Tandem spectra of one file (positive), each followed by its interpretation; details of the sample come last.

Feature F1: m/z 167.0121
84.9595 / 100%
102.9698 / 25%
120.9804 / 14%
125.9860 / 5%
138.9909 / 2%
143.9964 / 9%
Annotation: Reads as inorganic or metal-containing ion. Estimated probability 0.80. Retention 579 s.

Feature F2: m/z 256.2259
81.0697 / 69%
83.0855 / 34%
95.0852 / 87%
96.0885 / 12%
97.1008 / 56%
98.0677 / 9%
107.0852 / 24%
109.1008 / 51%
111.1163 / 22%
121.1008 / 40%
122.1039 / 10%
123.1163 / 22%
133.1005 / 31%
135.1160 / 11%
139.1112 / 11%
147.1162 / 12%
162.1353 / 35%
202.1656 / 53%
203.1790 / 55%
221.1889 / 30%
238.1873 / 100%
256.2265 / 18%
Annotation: Main product ions: 203.1790 C15H23+, 121.1008 C9H13+, 109.1008 C8H13+, 97.1008 C7H13+, 95.0852 C7H11+, 81.0697 C6H9+. Composition C15H30NO2+; not identified further. Estimated probability 0.99. Retention 579 s.

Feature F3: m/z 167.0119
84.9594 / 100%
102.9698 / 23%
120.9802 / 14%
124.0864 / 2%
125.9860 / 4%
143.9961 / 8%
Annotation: Reads as inorganic or metal-containing ion. Estimated probability 0.80. Retention 589 s.

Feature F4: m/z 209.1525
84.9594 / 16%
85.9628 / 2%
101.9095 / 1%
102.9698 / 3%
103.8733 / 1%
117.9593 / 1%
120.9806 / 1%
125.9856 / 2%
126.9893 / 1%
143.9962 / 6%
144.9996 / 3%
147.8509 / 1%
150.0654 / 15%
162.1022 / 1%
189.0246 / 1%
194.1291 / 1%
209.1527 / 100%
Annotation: Tentative composition C13H21O2+. Possibly formed in the source. Retention 590 s.

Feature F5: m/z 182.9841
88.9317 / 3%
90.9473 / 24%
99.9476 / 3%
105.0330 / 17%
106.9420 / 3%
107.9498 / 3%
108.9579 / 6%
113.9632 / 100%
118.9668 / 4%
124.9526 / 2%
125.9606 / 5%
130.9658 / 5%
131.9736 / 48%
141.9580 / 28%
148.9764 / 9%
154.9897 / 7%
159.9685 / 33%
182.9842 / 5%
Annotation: Likely iron adduct ion: FeC5H7N2O2+. Estimated probability 0.91. Retention 591 s.

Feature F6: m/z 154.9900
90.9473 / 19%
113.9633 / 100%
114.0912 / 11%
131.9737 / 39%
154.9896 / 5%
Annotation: Reads as inorganic or metal-containing ion. Estimated probability 0.80. Retention 599 s.

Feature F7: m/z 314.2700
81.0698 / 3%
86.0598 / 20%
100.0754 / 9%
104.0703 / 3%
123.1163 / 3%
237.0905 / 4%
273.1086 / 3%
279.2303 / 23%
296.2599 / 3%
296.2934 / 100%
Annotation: Fragments with one fitting formula: 100.0754 C5H10NO+, 86.0598 C4H8NO+. Retention 602 s.

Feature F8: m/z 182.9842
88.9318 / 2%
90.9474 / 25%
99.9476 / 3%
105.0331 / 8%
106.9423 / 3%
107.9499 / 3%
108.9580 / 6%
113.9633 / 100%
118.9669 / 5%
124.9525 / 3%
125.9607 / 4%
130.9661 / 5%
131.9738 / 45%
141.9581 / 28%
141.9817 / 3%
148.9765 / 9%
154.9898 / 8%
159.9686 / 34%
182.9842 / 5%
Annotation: Reads as inorganic or metal-containing ion. Estimated probability 0.80. Retention 603 s.

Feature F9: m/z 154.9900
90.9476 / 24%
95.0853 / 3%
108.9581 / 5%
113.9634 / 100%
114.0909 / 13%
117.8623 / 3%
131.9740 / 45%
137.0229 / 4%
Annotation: Reads as inorganic or metal-containing ion. Estimated probability 0.80. Retention 605 s.

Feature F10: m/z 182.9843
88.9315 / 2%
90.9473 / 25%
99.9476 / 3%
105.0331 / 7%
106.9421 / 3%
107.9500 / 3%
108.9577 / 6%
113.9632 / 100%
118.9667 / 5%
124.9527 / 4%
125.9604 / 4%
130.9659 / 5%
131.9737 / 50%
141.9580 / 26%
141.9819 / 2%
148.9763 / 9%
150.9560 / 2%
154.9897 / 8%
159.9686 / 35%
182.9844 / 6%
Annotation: Likely iron adduct ion: FeC5H7N2O2+. Estimated probability 0.91. Retention 609 s.

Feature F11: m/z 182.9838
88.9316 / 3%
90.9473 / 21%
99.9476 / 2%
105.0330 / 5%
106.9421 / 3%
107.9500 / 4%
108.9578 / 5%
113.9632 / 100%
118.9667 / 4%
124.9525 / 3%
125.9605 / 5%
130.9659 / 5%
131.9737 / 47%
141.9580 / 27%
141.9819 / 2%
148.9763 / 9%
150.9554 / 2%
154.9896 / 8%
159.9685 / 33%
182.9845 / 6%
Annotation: Likely iron adduct ion: FeC5H7N2O2+. Estimated probability 0.91. Retention 615 s.

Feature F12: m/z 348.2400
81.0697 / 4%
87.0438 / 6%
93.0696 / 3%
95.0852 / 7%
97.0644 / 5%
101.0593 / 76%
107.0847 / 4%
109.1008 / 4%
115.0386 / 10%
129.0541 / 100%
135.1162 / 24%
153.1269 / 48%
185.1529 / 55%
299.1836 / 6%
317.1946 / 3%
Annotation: Fragments with one fitting formula: 153.1269 C10H17O+, 129.0541 C6H9O3+, 101.0593 C5H9O2+. Retention 616 s.

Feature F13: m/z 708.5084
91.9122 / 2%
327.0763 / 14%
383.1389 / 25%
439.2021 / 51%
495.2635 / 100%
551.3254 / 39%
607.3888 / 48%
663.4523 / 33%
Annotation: Candidate ion formulas, none certain: C44H71NO4P+, score 0.24. Losses from the precursor: C2H7N to 663.4523. Retention 620 s.

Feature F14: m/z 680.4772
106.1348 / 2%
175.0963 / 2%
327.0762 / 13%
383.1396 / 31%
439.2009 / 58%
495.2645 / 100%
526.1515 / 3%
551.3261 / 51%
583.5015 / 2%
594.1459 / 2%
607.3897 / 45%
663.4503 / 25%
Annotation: Assigned ions: 551.3261 C34H48O4P+, 495.2645 C30H40O4P+, 439.2009 C26H32O4P+. [M+NH4]+ of C42H63O4P, probably Tris(2,4-di-tert-butylphenyl)phosphate, CC(C)(C)c1ccc(OP(=O)(Oc2ccc(C(C)(C)C)cc2C(C)(C)C)Oc2ccc(C(C)(C)C)cc2C(C)(C)C)c(C(C)(C)C)c1. Likely class: Organic phosphoric acids and derivatives. Estimated probability 0.74. Retention 620 s.
Candidates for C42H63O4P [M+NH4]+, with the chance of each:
- Tris(2,4-di-tert-butylphenyl)phosphate, CC(C)(C)c1ccc(OP(=O)(Oc2ccc(C(C)(C)C)cc2C(C)(C)C)Oc2ccc(C(C)(C)C)cc2C(C)(C)C)c(C(C)(C)C)c1 (74%)
- not listed (26%)

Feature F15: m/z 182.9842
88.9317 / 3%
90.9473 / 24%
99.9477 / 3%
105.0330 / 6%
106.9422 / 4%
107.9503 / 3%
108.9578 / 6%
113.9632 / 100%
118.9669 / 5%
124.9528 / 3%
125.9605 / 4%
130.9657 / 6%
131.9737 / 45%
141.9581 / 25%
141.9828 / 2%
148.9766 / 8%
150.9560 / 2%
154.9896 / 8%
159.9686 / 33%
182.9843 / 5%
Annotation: Reads as inorganic or metal-containing ion. Estimated probability 0.80. Retention 622 s.

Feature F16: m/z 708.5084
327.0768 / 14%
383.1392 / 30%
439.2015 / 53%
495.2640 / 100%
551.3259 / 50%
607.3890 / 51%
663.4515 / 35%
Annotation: Candidate ion formulas, none certain: C44H71NO4P+, score 0.17. Losses from the precursor: C2H7N to 663.4515. Retention 626 s.

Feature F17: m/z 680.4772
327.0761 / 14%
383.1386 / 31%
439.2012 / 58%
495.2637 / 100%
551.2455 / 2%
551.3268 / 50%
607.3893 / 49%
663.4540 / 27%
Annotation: Fragment formulas: 607.3893 C38H56O4P+, 551.3268 C34H48O4P+, 495.2637 C30H40O4P+, 439.2012 C26H32O4P+, 383.1386 C22H24O4P+, 327.0761 C18H16O4P+. [M+NH4]+ of C42H63O4P, probably Tris(2,4-di-tert-butylphenyl)phosphate, CC(C)(C)c1ccc(OP(=O)(Oc2ccc(C(C)(C)C)cc2C(C)(C)C)Oc2ccc(C(C)(C)C)cc2C(C)(C)C)c(C(C)(C)C)c1. Likely class: Organic phosphoric acids and derivatives. Estimated probability 0.74. Retention 626 s.
Candidates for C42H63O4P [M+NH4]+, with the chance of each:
- Tris(2,4-di-tert-butylphenyl)phosphate, CC(C)(C)c1ccc(OP(=O)(Oc2ccc(C(C)(C)C)cc2C(C)(C)C)Oc2ccc(C(C)(C)C)cc2C(C)(C)C)c(C(C)(C)C)c1 (74%)
- not listed (26%)

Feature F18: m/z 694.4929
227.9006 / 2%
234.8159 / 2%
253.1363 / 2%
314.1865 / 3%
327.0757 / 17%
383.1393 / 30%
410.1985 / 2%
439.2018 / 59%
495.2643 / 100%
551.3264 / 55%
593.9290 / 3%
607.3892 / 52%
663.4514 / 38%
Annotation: Candidate ion formulas, none certain: C43H69NO4P+, score 0.25. Losses from the precursor: CH5N to 663.4514. Retention 629 s.

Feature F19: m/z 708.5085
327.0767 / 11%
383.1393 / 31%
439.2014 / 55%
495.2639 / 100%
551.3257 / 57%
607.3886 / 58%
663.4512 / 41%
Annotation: Candidate ion formulas, none certain: C44H71NO4P+, score 0.18. Losses from the precursor: C2H7N to 663.4512. Retention 632 s.

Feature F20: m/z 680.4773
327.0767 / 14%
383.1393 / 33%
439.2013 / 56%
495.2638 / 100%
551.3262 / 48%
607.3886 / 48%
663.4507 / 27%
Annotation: Peaks explained: 663.4507 C42H64O4P+, 607.3886 C38H56O4P+, 551.3262 C34H48O4P+, 495.2638 C30H40O4P+, 439.2013 C26H32O4P+, 383.1393 C22H24O4P+. [M+NH4]+ of C42H63O4P, probably Tris(2,4-di-tert-butylphenyl)phosphate, CC(C)(C)c1ccc(OP(=O)(Oc2ccc(C(C)(C)C)cc2C(C)(C)C)Oc2ccc(C(C)(C)C)cc2C(C)(C)C)c(C(C)(C)C)c1. Likely class: Organic phosphoric acids and derivatives. Estimated probability 0.74. Retention 633 s.
Candidates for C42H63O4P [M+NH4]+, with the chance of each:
- Tris(2,4-di-tert-butylphenyl)phosphate, CC(C)(C)c1ccc(OP(=O)(Oc2ccc(C(C)(C)C)cc2C(C)(C)C)Oc2ccc(C(C)(C)C)cc2C(C)(C)C)c(C(C)(C)C)c1 (74%)
- not listed (26%)

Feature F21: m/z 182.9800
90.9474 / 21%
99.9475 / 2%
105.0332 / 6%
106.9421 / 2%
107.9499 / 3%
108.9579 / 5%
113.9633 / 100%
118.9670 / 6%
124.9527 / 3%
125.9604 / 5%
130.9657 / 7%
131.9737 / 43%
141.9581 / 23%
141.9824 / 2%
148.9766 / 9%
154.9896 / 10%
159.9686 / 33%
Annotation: Reads as inorganic or metal-containing ion. Estimated probability 0.80. Retention 635 s.

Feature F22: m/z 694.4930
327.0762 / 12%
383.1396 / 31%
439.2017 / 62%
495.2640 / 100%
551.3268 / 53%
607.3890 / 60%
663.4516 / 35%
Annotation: Candidate ion formulas, none certain: C43H69NO4P+, score 0.29. Losses from the precursor: CH5N to 663.4516. Retention 635 s.

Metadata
Source given for the study: environmental samples
Instrument: Q Exactive
Preparation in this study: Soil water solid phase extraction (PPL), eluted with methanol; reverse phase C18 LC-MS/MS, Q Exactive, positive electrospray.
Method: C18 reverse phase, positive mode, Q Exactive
Extract: solid phase extraction (PPL), methanol
Material: soil dissolved organic matter
Setting: Amazon rain-forest soil
Study: Soil DOM
